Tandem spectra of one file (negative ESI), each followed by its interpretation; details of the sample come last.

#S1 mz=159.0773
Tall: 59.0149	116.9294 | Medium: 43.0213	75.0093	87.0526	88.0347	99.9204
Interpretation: Assigned ions: 75.0093 C2H3O3-, 59.0149 C2H3O2-. Tentative composition C6H11N2O3-. Observed at 5.7 min.

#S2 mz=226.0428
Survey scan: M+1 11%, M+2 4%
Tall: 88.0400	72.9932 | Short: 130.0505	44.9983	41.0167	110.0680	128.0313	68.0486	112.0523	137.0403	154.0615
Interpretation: Tentatively Creatinine, CN1CC(=O)NC1=N (C4H7N3O, [M+CF3COO]-). Another ion of the same compound would help confirm this. Observed at 5.6 min.

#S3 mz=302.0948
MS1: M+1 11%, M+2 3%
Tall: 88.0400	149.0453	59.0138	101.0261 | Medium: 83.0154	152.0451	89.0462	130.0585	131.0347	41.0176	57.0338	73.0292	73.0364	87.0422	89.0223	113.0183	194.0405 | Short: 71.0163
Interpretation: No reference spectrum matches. No confident formula. Low-mass fragments fit 88.0400 C3H6NO2-, 59.0138 C2H3O2-, 57.0338 C3H5O-. Observed at 5.6 min.

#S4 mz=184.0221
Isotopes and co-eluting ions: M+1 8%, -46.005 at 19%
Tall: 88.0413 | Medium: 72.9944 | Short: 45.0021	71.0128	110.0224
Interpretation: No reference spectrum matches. No confident formula. Low-mass fragments fit 88.0413 C3H6NO2-, 72.9944 C2HO3-. Observed at 5.6 min.

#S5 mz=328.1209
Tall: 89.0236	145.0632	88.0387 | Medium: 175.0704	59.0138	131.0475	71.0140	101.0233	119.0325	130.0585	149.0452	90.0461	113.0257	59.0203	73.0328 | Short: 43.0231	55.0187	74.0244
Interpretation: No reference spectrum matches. No confident formula. Low-mass fragments fit 89.0236 C3H5O3-, 71.0140 C3H3O2-, 59.0138 C2H3O2-. Often a marker: 89.0236 (lactate); isomers are possible. Observed at 5.6 min.

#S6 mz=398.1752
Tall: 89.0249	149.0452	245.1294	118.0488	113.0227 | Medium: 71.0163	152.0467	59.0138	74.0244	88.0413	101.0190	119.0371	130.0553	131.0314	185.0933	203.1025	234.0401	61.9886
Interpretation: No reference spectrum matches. No confident formula. Low-mass fragments fit 89.0249 C3H5O3-, 74.0244 C2H4NO2-, 59.0138 C2H3O2-. Often a marker: 89.0249 (lactate); isomers are possible. Observed at 5.7 min.

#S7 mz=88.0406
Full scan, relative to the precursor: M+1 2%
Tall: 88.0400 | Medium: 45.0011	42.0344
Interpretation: Composition C3H6NO2-; not identified further. This scan alone may not settle the call. Observed at 5.6 min.

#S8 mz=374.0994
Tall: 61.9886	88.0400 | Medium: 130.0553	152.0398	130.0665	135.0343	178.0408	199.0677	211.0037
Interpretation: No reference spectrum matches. Formula candidates: C15H18F2N3O4S- 0.57. If C15H18F2N3O4S-: main product ions: 152.0398 C4H10NO3S-, 88.0400 C3H6NO2-. Observed at 5.6 min.

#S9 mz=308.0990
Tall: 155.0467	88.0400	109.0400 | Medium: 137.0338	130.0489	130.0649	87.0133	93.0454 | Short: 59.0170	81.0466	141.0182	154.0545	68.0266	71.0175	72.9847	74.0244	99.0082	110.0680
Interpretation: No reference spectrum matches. No confident formula. Low-mass fragments fit 88.0400 C3H6NO2-. Observed at 5.6 min.

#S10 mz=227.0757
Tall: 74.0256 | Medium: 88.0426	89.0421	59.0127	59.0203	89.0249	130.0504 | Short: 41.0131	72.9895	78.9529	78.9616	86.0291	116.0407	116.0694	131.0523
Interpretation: Tentative composition C7H15O8-. Another ion of the same compound would help confirm this. Some main peaks are unassigned, so the spectrum may be mixed. Observed at 5.7 min.

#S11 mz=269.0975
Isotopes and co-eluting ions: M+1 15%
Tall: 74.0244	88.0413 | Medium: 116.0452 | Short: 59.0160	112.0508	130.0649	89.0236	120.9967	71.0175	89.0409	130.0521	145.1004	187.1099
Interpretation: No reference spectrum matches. Formula candidates: C12H17N2O3S- 0.18. Low-mass fragments fit 88.0413 C3H6NO2-, 74.0244 C2H4NO2-. Often a marker: 74.0244 (glycinate); isomers are possible. Observed at 5.6 min.

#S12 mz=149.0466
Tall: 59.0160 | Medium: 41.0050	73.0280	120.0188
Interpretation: Tentative composition C6H5N4O-. Some main peaks are unassigned, so the spectrum may be mixed. Observed at 5.6 min.

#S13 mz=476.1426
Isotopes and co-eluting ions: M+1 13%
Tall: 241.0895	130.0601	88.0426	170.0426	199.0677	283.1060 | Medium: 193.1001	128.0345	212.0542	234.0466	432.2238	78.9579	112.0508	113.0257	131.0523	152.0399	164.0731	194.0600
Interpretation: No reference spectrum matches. No confident formula. Low-mass fragments fit 113.0257 C5H5O3-, 112.0508 C4H6N3O-. Observed at 5.6 min.

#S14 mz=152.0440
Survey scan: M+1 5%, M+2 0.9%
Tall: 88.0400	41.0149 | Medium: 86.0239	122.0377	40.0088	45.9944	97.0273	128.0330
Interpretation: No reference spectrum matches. No confident formula. Low-mass fragments fit 88.0400 C3H6NO2-, 86.0239 C3H4NO2-. Observed at 5.6 min.

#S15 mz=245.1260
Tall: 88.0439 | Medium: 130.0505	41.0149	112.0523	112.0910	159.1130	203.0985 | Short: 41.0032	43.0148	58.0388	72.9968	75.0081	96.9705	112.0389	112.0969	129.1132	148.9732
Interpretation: Tentative composition C9H17N4O4-. This scan alone may not settle the call. Some main peaks are unassigned, so the spectrum may be mixed. Observed at 5.6 min.

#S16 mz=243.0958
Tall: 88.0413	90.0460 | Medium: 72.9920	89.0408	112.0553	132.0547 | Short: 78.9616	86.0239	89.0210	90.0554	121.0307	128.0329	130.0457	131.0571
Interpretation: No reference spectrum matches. No confident formula. Low-mass fragments fit 89.0408 C7H5-, 88.0413 C3H6NO2-, 72.9920 C2HO3-. Observed at 5.6 min.

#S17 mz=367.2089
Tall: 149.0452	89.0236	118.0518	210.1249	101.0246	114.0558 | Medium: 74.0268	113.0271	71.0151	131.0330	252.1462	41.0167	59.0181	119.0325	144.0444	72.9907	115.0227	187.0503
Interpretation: C16H27N6O4-; most likely C16H28N6O4 as [M-H]-. No structure assigned. This scan alone may not settle the call. Observed at 5.7 min.
Candidates for C16H28N6O4 [M-H]-, with the chance of each: H-arg-pro-pro-oh sulfate salt, NC(N)=NCCCC(N)C(=O)N1CCCC1C(=O)N1CCCC1C(=O)O 0.29; Pro-Arg-Pro, N=C(N)NCCCC(NC(=O)C1CCCN1)C(=O)N1CCCC1C(=O)O 0.08; none of these 0.63

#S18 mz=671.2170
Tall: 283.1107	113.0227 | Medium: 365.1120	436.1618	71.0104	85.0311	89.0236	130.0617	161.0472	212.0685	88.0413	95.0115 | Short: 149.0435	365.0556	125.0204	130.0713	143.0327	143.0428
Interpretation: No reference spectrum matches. No confident formula. Low-mass fragments fit 89.0236 C3H5O3-, 88.0413 C3H6NO2-. Observed at 5.6 min.

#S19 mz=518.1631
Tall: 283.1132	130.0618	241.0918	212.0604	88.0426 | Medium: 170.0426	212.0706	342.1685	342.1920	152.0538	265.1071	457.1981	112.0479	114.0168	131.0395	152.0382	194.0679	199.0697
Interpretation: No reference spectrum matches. No confident formula. Observed at 5.6 min.

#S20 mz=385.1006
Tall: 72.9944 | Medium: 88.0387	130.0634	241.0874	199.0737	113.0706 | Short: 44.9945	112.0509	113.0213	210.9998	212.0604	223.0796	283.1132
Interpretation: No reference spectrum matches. No confident formula. Low-mass fragments fit 72.9944 C2HO3-. Observed at 5.6 min.

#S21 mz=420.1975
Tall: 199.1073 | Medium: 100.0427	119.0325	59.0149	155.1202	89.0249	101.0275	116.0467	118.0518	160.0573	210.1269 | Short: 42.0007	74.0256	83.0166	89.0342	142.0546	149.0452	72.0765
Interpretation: Peaks explained: 199.1073 C9H15N2O3-, 155.1202 C8H15N2O-, 118.0518 C4H8NO3-, 116.0467 C3H6N3O2-, 89.0249 C3H5O3-, 59.0149 C2H3O2-. Tentative composition C17H30N3O9-. Observed at 5.7 min.
Candidates for C17H31N3O9 [M-H]-, with the chance of each: CC(=O)NC1C(OC(C)C(NC(=O)C(N)C(C)C)C(=O)O)OC(CO)C(O)C1O (in silico) 0.06; CC(=O)NC1C(OC(C)C(N)C(=O)NC(C(=O)O)C(C)C)OC(CO)C(O)C1O (in silico) 0.04; none of these 0.90

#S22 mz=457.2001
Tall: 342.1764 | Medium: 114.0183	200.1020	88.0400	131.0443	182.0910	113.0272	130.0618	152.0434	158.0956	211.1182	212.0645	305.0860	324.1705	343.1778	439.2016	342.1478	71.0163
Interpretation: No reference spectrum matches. No confident formula. Low-mass fragments fit 114.0183 C4H4NO3-, 88.0400 C3H6NO2-. Observed at 5.6 min.

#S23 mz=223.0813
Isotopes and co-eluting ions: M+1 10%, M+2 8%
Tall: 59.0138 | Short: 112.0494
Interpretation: Composition C8H15O7-; not identified further. This scan alone may not settle the call. Observed at 5.6 min.
Candidates, with the chance of each: Rhamnose, CC1OC(O)C(O)C(O)C1O as [M+CH3COO]- 0.17; Mannitol 1-acetate, CC(=O)OCC(O)C(O)C(O)C(O)CO as [M-H]- 0.04; none of these 0.79

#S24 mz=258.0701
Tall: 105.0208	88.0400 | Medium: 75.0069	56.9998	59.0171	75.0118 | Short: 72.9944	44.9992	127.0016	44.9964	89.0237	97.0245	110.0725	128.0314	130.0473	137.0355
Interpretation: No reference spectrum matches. Formula candidates: C10H10F2N3O3- 0.30. Low-mass fragments fit 88.0400 C3H6NO2-. Observed at 5.6 min.

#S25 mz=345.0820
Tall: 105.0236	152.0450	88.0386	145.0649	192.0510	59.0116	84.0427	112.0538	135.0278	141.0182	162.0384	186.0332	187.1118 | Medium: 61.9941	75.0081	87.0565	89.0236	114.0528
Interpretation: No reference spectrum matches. No confident formula. Low-mass fragments fit 89.0236 C3H5O3-, 87.0565 C3H7N2O-, 75.0081 C2H3O3-. Often a marker: 89.0236 (lactate); isomers are possible. Observed at 5.6 min.

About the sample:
Species: Homo sapiens
Mass spectrometer: ABI Sciex 6600 TripleTOF
Preparation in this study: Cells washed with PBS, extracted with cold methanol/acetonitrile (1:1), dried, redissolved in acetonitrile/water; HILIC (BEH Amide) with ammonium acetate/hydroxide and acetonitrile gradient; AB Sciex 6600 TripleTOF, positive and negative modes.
Genotype: wild type
Strain: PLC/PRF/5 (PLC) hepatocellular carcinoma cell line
Material: Cultured cells
Sample: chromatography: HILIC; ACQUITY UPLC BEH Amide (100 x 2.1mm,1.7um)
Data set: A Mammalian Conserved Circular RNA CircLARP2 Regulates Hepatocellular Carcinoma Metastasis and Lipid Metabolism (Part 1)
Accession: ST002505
